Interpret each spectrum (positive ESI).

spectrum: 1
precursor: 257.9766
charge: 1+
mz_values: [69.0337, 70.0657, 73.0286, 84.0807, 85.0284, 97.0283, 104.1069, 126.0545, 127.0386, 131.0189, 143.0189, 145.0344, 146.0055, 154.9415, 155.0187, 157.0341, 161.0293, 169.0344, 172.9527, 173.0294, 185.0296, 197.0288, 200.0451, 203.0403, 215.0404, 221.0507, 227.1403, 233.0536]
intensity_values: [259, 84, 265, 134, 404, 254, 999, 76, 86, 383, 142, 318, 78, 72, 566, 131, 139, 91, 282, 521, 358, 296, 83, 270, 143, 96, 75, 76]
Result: Unassigned. tR 0.3 min.

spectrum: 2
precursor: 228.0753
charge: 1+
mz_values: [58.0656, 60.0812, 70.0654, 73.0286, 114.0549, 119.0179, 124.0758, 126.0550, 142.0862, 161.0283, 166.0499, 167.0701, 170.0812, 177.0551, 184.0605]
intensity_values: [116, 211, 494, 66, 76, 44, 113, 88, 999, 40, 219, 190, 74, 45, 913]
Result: By mass alone: 170.0812 C8H12NO3+, 126.0550 C6H8NO2+, 124.0758 C7H10NO+, 73.0286 C3H5O2+, 70.0654 C4H8N+, 60.0812 C3H10N+, 58.0656 C3H8N+. tR 0.4 min.

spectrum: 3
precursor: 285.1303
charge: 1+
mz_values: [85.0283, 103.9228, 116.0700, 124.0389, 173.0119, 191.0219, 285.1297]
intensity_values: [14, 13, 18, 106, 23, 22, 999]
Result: By mass alone: 124.0389 C6H6NO2+, 85.0283 C4H5O2+. tR 0.5 min.

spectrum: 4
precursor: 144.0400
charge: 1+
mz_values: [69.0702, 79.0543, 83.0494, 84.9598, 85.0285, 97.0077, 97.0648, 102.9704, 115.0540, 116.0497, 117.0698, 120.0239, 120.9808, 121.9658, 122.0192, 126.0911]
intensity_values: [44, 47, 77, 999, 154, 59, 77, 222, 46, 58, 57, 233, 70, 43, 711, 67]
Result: By mass alone: 85.0285 C4H5O2+, 83.0494 C5H7O+. tR 0.7 min.

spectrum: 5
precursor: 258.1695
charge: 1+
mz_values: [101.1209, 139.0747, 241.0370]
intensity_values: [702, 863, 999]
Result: Tentative composition C13H24NO4+. tR 1.8 min.

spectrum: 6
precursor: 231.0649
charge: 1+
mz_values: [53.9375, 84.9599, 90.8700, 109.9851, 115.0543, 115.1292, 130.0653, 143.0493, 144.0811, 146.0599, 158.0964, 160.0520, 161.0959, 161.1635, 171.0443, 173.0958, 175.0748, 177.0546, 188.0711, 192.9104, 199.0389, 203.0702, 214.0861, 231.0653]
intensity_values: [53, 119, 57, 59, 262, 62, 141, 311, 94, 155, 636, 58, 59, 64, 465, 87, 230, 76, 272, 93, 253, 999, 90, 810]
assignment: [null, null, null, null, "C9H7+", null, null, "C10H7O+ (C3H4O3 lost)", null, null, null, null, null, null, "C11H7O2+ (C2H4O2 lost)", null, "C11H11O2+ (C2O2 lost)", "C10H9O3+ (C3H2O lost)", null, null, "C12H7O3+ (CH4O lost)", "C12H11O3+ (CO lost)", null, "precursor"]
Result: Tentative composition C13H11O4+. May be an in-source fragment. Confidence 0.55. tR 2.1 min.

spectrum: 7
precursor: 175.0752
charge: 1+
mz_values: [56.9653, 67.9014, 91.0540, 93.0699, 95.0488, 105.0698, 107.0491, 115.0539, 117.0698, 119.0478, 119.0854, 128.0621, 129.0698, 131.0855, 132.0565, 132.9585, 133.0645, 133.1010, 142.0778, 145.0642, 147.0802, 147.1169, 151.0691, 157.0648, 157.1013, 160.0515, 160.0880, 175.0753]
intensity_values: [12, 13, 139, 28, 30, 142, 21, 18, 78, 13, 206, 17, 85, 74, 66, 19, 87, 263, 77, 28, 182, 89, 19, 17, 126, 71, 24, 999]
assignment: [null, null, "C7H7+ (C4H4O2 lost)", "C7H9+ (C4H2O2 lost)", "C6H7O+ (C5H4O lost)", "C8H9+ (C3H2O2 lost)", "C7H7O+ (C4H4O lost)", "C9H7+ (C2H4O2 lost)", "C9H9+ (C2H2O2 lost)", null, "C9H11+ (C2O2 lost)", null, "C10H9+ (CH2O2 lost)", "C10H11+ (CO2 lost)", "C9H8O+•", null, "C9H9O+ (C2H2O lost)", null, null, "C10H9O+ (CH2O lost)", "C10H11O+ (CO lost)", null, null, "C11H9O+ (H2O lost)", null, "C10H8O2+•", null, "precursor"]
Result: The ion is C11H11O2+. Confidence 0.99. tR 2.3 min.

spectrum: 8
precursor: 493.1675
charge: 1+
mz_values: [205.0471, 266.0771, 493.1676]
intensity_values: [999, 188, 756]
assignment: ["C9H10NaO4+", null, "precursor"]
Result: Tentative composition C22H30NaO11+. Confidence 0.73. tR 2.4 min.

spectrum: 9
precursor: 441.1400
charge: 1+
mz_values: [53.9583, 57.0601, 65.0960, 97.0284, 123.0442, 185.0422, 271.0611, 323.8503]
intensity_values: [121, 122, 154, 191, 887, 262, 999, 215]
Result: By mass alone: 123.0442 C7H7O2+, 97.0284 C5H5O2+. tR 2.4 min.

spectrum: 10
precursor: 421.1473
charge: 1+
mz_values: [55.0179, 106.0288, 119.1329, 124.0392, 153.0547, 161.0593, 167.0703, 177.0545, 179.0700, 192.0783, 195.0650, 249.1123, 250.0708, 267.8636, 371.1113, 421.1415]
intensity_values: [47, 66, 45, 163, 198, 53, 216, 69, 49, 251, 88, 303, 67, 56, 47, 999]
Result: Candidate ion formulas, none certain: C15H26N4O8P+ (score 0.17, explains 91%). By mass alone: 167.0703 C9H11O3+, 153.0547 C8H9O3+, 124.0392 C6H6NO2+, 55.0179 C3H3O+. tR 2.5 min.

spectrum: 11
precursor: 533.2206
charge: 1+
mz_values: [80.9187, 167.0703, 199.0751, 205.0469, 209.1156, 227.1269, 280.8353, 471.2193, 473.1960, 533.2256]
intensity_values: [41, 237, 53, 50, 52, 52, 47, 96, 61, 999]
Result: Precursor loses C12H20O10 to 209.1156. By mass alone: 167.0703 C9H11O3+. tR 2.6 min.

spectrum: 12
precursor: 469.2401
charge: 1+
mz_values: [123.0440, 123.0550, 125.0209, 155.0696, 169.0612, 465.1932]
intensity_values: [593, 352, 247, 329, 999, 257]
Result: By mass alone: 169.0612 C7H9N2O3+, 123.0550 C6H7N2O+, 123.0440 C7H7O2+. tR 2.8 min.

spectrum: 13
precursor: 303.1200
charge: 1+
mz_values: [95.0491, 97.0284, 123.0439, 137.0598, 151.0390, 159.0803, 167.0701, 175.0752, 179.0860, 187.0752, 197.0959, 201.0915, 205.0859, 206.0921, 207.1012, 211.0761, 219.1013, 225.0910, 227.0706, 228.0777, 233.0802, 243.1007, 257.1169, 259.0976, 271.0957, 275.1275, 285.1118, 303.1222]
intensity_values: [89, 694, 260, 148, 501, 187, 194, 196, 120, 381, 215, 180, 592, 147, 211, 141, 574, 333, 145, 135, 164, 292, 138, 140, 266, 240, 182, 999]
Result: Candidate ion formulas, none certain: C15H20NaO5+ (score 0.39, explains 78%). By mass alone: 137.0598 C8H9O2+, 123.0439 C7H7O2+, 97.0284 C5H5O2+, 95.0491 C6H7O+. tR 2.8 min.

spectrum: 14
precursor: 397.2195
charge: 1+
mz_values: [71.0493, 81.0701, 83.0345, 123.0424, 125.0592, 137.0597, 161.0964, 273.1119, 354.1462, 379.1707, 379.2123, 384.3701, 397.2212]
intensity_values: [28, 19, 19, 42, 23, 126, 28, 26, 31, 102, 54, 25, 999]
assignment: ["C4H7O+", "C6H9+", null, "C5H8NaO2+", "C7H9O2+", "C8H9O2+", "C11H13O+", null, null, null, null, null, "precursor"]
Result: Tentative composition C19H34NaO7+. A better scan would help confirm this. Confidence 0.71. tR 2.9 min.

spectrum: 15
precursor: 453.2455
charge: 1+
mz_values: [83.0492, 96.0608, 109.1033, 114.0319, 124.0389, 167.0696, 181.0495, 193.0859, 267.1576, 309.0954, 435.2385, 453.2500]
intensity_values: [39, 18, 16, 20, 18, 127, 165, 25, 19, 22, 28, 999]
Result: By mass alone: 124.0389 C6H6NO2+, 83.0492 C5H7O+. tR 2.9 min.

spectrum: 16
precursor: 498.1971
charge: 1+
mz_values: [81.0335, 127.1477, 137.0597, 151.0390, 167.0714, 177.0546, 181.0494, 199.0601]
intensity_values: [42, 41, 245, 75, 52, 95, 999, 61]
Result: Candidate ion formulas, none certain: C23H32NO11+ (score 0.55, explains 92%). If right, neutral C23H28O11, [M+NH4]+. If C23H32NO11+: peaks explained: 199.0601 C9H11O5+, 181.0494 C9H9O4+, 177.0546 C10H9O3+, 151.0390 C8H7O3+, 137.0597 C8H9O2+, 127.1477 C9H19+, 81.0335 C5H5O+. tR 3.1 min.

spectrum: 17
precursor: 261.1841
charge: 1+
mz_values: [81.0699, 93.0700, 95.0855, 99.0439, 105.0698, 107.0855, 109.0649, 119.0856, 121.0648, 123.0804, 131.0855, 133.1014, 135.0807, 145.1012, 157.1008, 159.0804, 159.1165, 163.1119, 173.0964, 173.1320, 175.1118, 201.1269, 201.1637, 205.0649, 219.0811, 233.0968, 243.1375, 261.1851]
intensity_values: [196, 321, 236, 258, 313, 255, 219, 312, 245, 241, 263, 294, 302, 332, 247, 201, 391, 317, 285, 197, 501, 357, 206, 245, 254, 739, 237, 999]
assignment: ["C6H9+", "C7H9+", "C7H11+", "C5H7O2+", "C8H9+", "C8H11+", "C7H9O+", "C9H11+", "C8H9O+", "C8H11O+", "C10H11+", "C10H13+", "C9H11O+", "C11H13+", "C12H13+", "C11H11O+", "C12H15+", "C11H15O+ (C6H10O lost)", "C12H13O+ (C5H12O lost)", "C13H17+ (C4H8O2 lost)", "C12H15O+ (C5H10O lost)", "C14H17O+ (C3H8O lost)", "C15H21+ (C2H4O2 lost)", null, null, null, null, "precursor"]
Result: The ion is C17H25O2+. Confidence 0.99. tR 3.5 min.

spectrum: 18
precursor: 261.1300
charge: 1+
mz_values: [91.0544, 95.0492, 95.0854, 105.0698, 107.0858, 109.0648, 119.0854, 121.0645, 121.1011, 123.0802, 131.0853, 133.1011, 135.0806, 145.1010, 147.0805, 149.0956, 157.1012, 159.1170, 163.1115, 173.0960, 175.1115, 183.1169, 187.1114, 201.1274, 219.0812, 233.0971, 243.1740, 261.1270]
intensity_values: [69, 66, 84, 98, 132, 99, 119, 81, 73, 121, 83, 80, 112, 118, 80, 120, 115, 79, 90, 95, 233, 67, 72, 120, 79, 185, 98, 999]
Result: By mass alone: 163.1115 C11H15O+, 159.1170 C12H15+, 157.1012 C12H13+, 149.0956 C10H13O+, 145.1010 C11H13+, 135.0806 C9H11O+, 133.1011 C10H13+, 131.0853 C10H11+, 123.0802 C8H11O+, 121.1011 C9H13+, 121.0645 C8H9O+, 119.0854 C9H11+, 109.0648 C7H9O+, 107.0858 C8H11+, 105.0698 C8H9+, 95.0854 C7H11+, 95.0492 C6H7O+, 91.0544 C7H7+. tR 3.5 min.

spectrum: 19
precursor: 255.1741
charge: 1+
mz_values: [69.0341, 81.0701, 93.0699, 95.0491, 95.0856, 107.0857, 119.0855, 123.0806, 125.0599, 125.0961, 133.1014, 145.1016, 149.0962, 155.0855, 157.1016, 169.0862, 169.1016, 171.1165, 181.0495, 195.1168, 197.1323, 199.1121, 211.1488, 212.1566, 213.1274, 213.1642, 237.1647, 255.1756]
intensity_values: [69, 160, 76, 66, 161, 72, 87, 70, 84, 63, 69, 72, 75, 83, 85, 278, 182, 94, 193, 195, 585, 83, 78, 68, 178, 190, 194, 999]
assignment: ["C4H5O+", "C6H9+", "C7H9+", "C6H7O+", "C7H11+", "C8H11+", "C9H11+", "C8H11O+", null, "C8H13O+", "C10H13+", "C11H13+", "C10H13O+", "C12H11+", "C12H13+ (C6H10O lost)", null, "C13H13+ (C5H10O lost)", "C13H15+ (C5H8O lost)", null, "C15H15+ (C3H8O lost)", "C15H17+ (C3H6O lost)", "C14H15O+ (C4H8 lost)", "C16H19+ (C2H4O lost)", "C16H20+•", "C15H17O+ (C3H6 lost)", "C16H21+ (C2H2O lost)", "C18H21+ (H2O lost)", "precursor"]
Result: Tentative composition C18H23O+. Confidence 0.83. tR 3.8 min.

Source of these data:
Sample origin: Homo sapiens
Instrument: Q Exactive
Extract: ethanol-water (9:1)
Material: stool
Method: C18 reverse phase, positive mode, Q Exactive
Time: visit 2
Treatment: baseline (normal sleep)
Data set: ONR Primary - Stool
Repository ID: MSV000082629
